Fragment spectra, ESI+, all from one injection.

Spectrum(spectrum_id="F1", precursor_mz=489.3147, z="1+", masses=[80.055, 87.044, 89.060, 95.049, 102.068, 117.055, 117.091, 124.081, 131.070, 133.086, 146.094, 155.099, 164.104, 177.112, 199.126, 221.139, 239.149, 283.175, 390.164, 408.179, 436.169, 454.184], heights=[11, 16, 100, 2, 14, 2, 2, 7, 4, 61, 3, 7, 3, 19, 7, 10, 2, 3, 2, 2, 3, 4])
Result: Low-mass fragments fit 133.086 C6H13O3+, 89.060 C4H9O2+, 87.044 C4H7O2+. Commonly read as 133.086 (polyethylene glycol unit), 89.060 (polyethylene glycol unit), though other structures fit. Elutes at 5.3 min.

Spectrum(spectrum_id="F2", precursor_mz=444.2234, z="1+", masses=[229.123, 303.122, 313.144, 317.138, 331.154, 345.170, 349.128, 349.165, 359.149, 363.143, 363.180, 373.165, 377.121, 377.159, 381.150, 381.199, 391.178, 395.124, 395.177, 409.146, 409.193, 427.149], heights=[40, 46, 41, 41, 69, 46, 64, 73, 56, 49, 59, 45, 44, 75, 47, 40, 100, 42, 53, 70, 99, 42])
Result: Composition C21H34NO9+; not identified further. Confidence 0.98. Elutes at 6.4 min.
Assigned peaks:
377.159: C20H25O7+ loss of CH9NO2
373.165: C21H25O6+ loss of H9NO3
363.180: C20H27O6+ loss of CH7NO3
363.143: C19H23O7+ loss of C2H11NO2
359.149: C20H23O6+ loss of CH11NO3
349.165: C19H25O6+ loss of C2H9NO3
349.128: C18H21O7+ loss of C3H13NO2
345.170: C20H25O5+ loss of CH9NO4
331.154: C19H23O5+
317.138: C18H21O5+
313.144: C19H21O4+
229.123: C15H17O2+

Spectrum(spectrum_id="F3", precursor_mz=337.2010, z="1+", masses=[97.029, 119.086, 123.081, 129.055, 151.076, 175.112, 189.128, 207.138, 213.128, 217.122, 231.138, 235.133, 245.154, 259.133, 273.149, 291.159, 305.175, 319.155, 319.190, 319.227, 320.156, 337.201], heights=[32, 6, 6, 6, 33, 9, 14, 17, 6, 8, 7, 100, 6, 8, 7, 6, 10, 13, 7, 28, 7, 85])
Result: Likely formula C19H28O5 ([M+H]+, ion C19H29O5+). Confidence 0.82. Elutes at 7.1 min.
Assigned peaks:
337.201: precursor
319.190: C19H27O4+ loss of H2O
305.175: C18H25O4+ loss of CH4O
291.159: C17H23O4+ loss of C2H6O
273.149: C17H21O3+ loss of C2H8O2
259.133: C16H19O3+ loss of C3H10O2
245.154: C16H21O2+ loss of C3H8O3
235.133: C14H19O3+
231.138: C15H19O2+
217.122: C14H17O2+
207.138: C13H19O2+
189.128: C13H17O+
175.112: C12H15O+
151.076: C9H11O2+
129.055: C6H9O3+
123.081: C8H11O+
119.086: C9H11+
97.029: C5H5O2+

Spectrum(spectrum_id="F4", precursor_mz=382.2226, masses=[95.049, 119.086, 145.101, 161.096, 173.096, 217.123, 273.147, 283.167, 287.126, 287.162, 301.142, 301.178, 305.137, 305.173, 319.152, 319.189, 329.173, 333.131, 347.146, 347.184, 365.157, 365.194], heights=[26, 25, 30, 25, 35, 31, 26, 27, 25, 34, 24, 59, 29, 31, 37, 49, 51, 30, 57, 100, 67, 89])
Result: Composition C20H32NO6+; not identified further. This scan alone may not settle the call. Elutes at 7.6 min.

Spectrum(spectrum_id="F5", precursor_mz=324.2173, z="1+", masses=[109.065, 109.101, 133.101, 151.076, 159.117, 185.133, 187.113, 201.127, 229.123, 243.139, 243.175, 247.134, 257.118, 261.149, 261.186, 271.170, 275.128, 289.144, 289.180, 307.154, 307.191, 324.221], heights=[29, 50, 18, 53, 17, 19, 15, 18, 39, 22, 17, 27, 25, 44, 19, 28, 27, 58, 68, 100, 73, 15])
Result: Likely formula C18H26O4 ([M+NH4]+, ion C18H30NO4+). Confidence 0.97. Elutes at 7.8 min.
Assigned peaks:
324.221: precursor
307.191: C18H27O4+ loss of NH3
289.180: C18H25O3+ loss of H2O + NH3
271.170: C18H23O2+ loss of 2 H2O + NH3
261.186: C17H25O2+ loss of CH5NO2
261.149: C16H21O3+ loss of C2H9NO
247.134: C15H19O3+ loss of C3H11NO
243.175: C17H23O+ loss of CH7NO3
243.139: C16H19O2+ loss of C2H11NO2
229.123: C15H17O2+ loss of C3H13NO2
159.117: C12H15+
151.076: C9H11O2+
133.101: C10H13+
109.101: C8H13+
109.065: C7H9O+

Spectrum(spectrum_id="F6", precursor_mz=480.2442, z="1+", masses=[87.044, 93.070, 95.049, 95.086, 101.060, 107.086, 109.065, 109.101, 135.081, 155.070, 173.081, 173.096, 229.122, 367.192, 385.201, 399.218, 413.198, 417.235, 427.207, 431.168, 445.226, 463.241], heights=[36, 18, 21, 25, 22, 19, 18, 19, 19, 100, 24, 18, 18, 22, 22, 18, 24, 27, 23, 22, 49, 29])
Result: Low-mass fragments fit 173.081 C8H13O4+, 155.070 C8H11O3+, 135.081 C9H11O+, 109.101 C8H13+, 109.065 C7H9O+, 107.086 C8H11+, 101.060 C5H9O2+, 95.086 C7H11+, 95.049 C6H7O+, 93.070 C7H9+, 87.044 C4H7O2+. Elutes at 8.5 min.

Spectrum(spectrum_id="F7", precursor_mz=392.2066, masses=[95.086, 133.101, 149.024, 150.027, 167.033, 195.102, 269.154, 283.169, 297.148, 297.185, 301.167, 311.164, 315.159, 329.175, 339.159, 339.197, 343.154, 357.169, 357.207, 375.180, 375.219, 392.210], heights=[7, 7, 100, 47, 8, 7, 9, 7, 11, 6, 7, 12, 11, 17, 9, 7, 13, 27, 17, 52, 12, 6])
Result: Likely formula C21H26O6 ([M+NH4]+, ion C21H30NO6+). Confidence 0.88. Elutes at 8.8 min.
Assigned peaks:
392.210: precursor
375.180: C21H27O6+ loss of NH3
357.169: C21H25O5+ loss of H2O + NH3
343.154: C20H23O5+ loss of CH7NO
339.159: C21H23O4+ loss of 2 H2O + NH3
329.175: C20H25O4+ loss of CH5NO2
315.159: C19H23O4+ loss of C2H7NO2
311.164: C20H23O3+ loss of CH7NO3
297.185: C20H25O2+ loss of CH5NO4
297.148: C19H21O3+ loss of C2H9NO3
283.169: C19H23O2+
269.154: C18H21O2+
195.102: C11H15O3+
167.033: C8H7O4+
149.024: C8H5O3+
133.101: C10H13+
95.086: C7H11+

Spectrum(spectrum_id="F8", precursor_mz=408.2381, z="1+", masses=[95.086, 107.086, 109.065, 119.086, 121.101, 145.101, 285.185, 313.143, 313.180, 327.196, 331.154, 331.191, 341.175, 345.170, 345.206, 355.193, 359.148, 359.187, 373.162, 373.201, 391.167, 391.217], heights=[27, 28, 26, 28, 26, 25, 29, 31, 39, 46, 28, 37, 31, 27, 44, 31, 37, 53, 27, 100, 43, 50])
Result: [M+NH4]+ of C22H30O6; a weak lead is COc1c(C(C)C)c(O)c(O)c2c1C(OC)C1OC(=O)C23CCCC(C)(C)C13 or something close to it. Confidence 0.51. Elutes at 9.1 min.
Assigned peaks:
373.201: C22H29O5+ loss of H2O + NH3
359.187: C21H27O5+ loss of CH7NO
345.206: C21H29O4+ loss of CH5NO2
345.170: C20H25O5+ loss of C2H9NO
341.175: C21H25O4+ loss of CH9NO2
331.191: C20H27O4+ loss of C2H7NO2
331.154: C19H23O5+ loss of C3H11NO
327.196: C21H27O3+ loss of CH7NO3
313.180: C20H25O3+ loss of C2H9NO3
313.143: C19H21O4+ loss of C3H13NO2
285.185: C19H25O2+
145.101: C11H13+
121.101: C9H13+
119.086: C9H11+
109.065: C7H9O+
107.086: C8H11+
95.086: C7H11+

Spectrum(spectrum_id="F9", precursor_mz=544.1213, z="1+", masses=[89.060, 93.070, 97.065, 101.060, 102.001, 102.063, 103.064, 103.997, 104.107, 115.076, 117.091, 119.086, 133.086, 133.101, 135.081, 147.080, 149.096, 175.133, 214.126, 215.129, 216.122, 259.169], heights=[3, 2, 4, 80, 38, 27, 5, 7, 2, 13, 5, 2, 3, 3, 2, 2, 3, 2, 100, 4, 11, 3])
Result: Low-mass fragments fit 115.076 C6H11O2+, 101.060 C5H9O2+. Elutes at 9.3 min.

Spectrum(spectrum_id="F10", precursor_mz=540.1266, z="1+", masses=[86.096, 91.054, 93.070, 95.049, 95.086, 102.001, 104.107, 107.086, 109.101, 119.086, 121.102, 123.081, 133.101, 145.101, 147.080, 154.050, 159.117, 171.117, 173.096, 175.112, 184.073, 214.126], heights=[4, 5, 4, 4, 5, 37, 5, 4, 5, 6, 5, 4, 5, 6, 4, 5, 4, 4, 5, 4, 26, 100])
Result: Low-mass fragments fit 154.050 C7H8NO3+, 145.101 C11H13+, 133.101 C10H13+, 121.102 C9H13+, 119.086 C9H11+, 109.101 C8H13+, 104.107 C5H14NO+. Elutes at 9.3 min.

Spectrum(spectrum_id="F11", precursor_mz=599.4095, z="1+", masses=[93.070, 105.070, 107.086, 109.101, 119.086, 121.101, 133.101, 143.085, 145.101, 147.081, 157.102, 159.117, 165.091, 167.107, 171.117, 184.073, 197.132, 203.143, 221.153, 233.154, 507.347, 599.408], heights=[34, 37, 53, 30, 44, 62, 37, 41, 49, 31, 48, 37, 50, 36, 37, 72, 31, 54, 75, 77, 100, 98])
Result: Formula candidates: C40H55O4+ (score 0.86, explains 100%); C32H59N2O6S+ (score 0.10, explains 100%). If right, neutral C40H54O4, [M+H]+. Under C40H55O4+: assigned ions: 507.347 C33H47O4+, 233.154 C15H21O2+, 221.153 C14H21O2+, 203.143 C14H19O+, 197.132 C15H17+, 171.117 C13H15+, 167.107 C10H15O2+, 165.091 C10H13O2+, 159.117 C12H15+, 157.102 C12H13+, 147.081 C10H11O+, 145.101 C11H13+, 143.085 C11H11+, 133.101 C10H13+, 121.101 C9H13+, 119.086 C9H11+, 109.101 C8H13+, 107.086 C8H11+, 105.070 C8H9+, 93.070 C7H9+. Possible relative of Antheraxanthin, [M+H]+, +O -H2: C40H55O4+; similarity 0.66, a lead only. Elutes at 9.4 min.

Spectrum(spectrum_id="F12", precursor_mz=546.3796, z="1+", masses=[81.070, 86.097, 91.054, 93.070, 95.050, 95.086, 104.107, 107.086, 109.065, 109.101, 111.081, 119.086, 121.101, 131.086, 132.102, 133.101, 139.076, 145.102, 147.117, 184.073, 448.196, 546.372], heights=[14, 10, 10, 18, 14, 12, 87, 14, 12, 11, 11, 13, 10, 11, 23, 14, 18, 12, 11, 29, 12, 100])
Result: Formula candidates: C32H52NO6+ (score 0.89, explains 96%). Under C32H52NO6+: main product ions: 147.117 C11H15+, 145.102 C11H13+, 139.076 C8H11O2+, 133.101 C10H13+, 131.086 C10H11+, 121.101 C9H13+, 119.086 C9H11+, 111.081 C7H11O+, 109.101 C8H13+, 109.065 C7H9O+, 107.086 C8H11+, 95.086 C7H11+, 95.050 C6H7O+, 93.070 C7H9+, 91.054 C7H7+, 81.070 C6H9+. Elutes at 9.7 min.

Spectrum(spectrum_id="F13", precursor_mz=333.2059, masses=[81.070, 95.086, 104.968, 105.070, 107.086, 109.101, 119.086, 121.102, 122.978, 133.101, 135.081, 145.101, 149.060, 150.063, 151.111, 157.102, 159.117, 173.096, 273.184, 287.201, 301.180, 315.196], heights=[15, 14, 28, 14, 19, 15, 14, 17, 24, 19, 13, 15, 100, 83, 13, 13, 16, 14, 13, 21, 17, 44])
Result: Precursor loses H2O to 315.196, CH4O to 301.180, CH2O2 to 287.201, C2H4O2 to 273.184. Low-mass fragments fit 159.117 C12H15+, 151.111 C10H15O+, 145.101 C11H13+, 133.101 C10H13+, 121.102 C9H13+, 119.086 C9H11+, 109.101 C8H13+, 107.086 C8H11+, 105.070 C8H9+, 95.086 C7H11+, 81.070 C6H9+. Elutes at 9.9 min.

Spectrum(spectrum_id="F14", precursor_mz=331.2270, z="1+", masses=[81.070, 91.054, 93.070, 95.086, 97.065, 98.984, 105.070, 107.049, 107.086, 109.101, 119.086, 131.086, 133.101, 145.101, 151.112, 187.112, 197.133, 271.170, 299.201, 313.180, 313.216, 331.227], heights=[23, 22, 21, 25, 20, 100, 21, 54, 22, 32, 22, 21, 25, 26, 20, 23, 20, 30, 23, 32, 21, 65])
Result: Likely formula C21H30O3 ([M+H]+, ion C21H31O3+). Confidence 0.84. Elutes at 9.9 min.
Assigned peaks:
331.227: precursor
313.216: C21H29O2+ loss of H2O
299.201: C20H27O2+ loss of CH4O
271.170: C18H23O2+ loss of C3H8O
197.133: C15H17+
187.112: C13H15O+
151.112: C10H15O+
145.101: C11H13+
133.101: C10H13+
131.086: C10H11+
119.086: C9H11+
109.101: C8H13+
107.086: C8H11+
107.049: C7H7O+
105.070: C8H9+
97.065: C6H9O+
95.086: C7H11+
93.070: C7H9+
91.054: C7H7+
81.070: C6H9+
Structure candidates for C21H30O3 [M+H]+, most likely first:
Bezisterim, C#CC1(O)CCC2C3C(O)C=C4CC(O)CCC4(C)C3CCC21C (16%)
CCC=CC=COC=CC=CCC=CCC=CCCCC(=O)OC (8%)
COC1CCC(C)(C)C(C=CC(C)=CC=CC(C)=CC(=O)O)=C1C (3%)
none of these (73%)

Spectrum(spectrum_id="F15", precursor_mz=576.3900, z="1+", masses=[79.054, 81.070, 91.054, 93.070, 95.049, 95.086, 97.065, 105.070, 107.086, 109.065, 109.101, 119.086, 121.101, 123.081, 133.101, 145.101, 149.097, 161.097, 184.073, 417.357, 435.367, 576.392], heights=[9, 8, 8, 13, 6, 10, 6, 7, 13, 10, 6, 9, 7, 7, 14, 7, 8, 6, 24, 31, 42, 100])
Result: Low-mass fragments fit 145.101 C11H13+, 133.101 C10H13+, 123.081 C8H11O+, 121.101 C9H13+, 119.086 C9H11+, 109.101 C8H13+, 109.065 C7H9O+, 107.086 C8H11+, 105.070 C8H9+, 97.065 C6H9O+, 95.086 C7H11+, 95.049 C6H7O+, 93.070 C7H9+, 91.054 C7H7+, 81.070 C6H9+, 79.054 C6H7+. Commonly read as 91.054 (benzyl or tropylium), though other structures fit. Elutes at 9.9 min.

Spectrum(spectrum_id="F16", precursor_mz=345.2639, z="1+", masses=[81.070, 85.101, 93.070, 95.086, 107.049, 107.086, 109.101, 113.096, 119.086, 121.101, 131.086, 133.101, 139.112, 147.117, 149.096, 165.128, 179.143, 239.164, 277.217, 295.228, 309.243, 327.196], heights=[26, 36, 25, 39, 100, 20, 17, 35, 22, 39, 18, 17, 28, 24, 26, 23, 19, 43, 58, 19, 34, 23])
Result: Tentative composition C19H37O5+. Confidence 0.79. Elutes at 10.0 min.
Assigned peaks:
309.243: C19H33O3+ loss of 2 H2O
295.228: C18H31O3+ loss of CH6O2
277.217: C18H29O2+ loss of CH8O3
179.143: C12H19O+
165.128: C11H17O+
149.096: C10H13O+
147.117: C11H15+
139.112: C9H15O+
133.101: C10H13+
131.086: C10H11+
121.101: C9H13+
119.086: C9H11+
113.096: C7H13O+
109.101: C8H13+
107.086: C8H11+
107.049: C7H7O+
95.086: C7H11+
93.070: C7H9+
85.101: C6H13+
81.070: C6H9+

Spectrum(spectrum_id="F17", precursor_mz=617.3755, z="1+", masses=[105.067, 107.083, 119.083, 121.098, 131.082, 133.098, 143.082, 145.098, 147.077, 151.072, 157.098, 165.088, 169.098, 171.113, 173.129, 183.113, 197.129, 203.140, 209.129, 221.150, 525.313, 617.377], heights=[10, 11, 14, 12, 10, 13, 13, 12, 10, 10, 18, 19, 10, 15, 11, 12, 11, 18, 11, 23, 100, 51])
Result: Low-mass fragments fit 173.129 C8H17N2O2+, 171.113 C8H15N2O2+, 169.098 C8H13N2O2+. Elutes at 10.1 min.

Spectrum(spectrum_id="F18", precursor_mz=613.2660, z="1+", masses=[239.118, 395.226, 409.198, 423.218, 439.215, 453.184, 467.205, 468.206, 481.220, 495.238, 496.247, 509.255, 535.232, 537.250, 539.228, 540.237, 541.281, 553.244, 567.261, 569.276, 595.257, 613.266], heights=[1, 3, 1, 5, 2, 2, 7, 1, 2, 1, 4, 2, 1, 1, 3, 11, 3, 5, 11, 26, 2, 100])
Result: Likely formula C34H36N4O7 ([M+H]+, ion C34H37N4O7+). Likely class: Tetrapyrroles and derivatives. Confidence 0.75. Elutes at 10.2 min.
Assigned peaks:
613.266: precursor
595.257: C34H35N4O6+ loss of H2O
569.276: C33H37N4O5+ loss of CO2
567.261: C33H35N4O5+ loss of CH2O2
553.244: C32H33N4O5+ loss of C2H4O2
541.281: C32H37N4O4+ loss of C2O3
540.237: C31H32N4O5+•
537.250: C32H33N4O4+ loss of C2H4O3
467.205: C25H29N3O6+•
409.198: C20H29N2O7+
395.226: C28H29NO+•
239.118: C15H15N2O+
Structure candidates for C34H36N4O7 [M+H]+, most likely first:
COC(=O)CCC1=C(C)C2=NC1=CC1=NC(=CC3=C(O)C(C)(C(=O)O)C(=CC4=NC(=C2)C(C)=C4C)N3)C(C)=C1CCC(=O)OC (in silico) (6%)
CCC1=C(C)C2=CC3=NC(=C(C)C3=C(C)O)C=C3NC(=C(CC(=O)O)C4=NC(=CC1=N2)C(C)=C4C(=O)O)C(CCC(=O)O)C3C (in silico) (4%)
none of these (90%)

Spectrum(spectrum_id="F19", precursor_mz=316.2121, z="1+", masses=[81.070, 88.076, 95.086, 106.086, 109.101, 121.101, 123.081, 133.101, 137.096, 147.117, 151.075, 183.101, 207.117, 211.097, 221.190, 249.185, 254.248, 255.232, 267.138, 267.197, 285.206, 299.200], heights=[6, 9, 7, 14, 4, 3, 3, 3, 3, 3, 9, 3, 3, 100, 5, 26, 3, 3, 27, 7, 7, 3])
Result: Likely formula C16H26O5 ([M+NH4]+, ion C16H30NO5+). Some main peaks are unassigned, so the spectrum may be mixed. Elutes at 10.3 min.

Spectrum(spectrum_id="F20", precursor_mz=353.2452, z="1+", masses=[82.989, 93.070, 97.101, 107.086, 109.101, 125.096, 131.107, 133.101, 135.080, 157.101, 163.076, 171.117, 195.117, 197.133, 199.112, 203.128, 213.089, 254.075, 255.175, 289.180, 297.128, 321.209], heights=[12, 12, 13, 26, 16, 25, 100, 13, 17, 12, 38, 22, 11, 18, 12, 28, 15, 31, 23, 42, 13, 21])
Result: Low-mass fragments fit 171.117 C13H15+, 157.101 C12H13+, 135.080 C9H11O+, 133.101 C10H13+, 131.107 C7H15O2+, 125.096 C8H13O+, 109.101 C8H13+, 107.086 C8H11+, 97.101 C7H13+, 93.070 C7H9+. Elutes at 10.6 min.

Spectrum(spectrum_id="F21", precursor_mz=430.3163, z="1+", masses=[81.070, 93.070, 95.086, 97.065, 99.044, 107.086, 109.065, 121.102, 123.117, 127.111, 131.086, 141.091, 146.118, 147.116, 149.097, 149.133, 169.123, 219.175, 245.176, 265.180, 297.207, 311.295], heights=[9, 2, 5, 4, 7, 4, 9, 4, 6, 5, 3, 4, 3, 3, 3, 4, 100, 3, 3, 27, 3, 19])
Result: Formula candidates: C23H44NO6+ (score 0.62, explains 81%). Under C23H44NO6+: fragments: 311.295 C20H39O2+, 169.123 C10H17O2+, 149.133 C11H17+, 127.111 C8H15O+, 123.117 C9H15+, 121.102 C9H13+, 109.065 C7H9O+, 107.086 C8H11+, 99.044 C5H7O2+, 97.065 C6H9O+, 95.086 C7H11+, 81.070 C6H9+. Elutes at 10.8 min.

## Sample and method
Source given for the study: Ocean Environmental Samples
Instrument: Q Exactive
Method: Q Exactive
Data set: 220420 EcoHABMBARI0421 EnvMetabOrbi
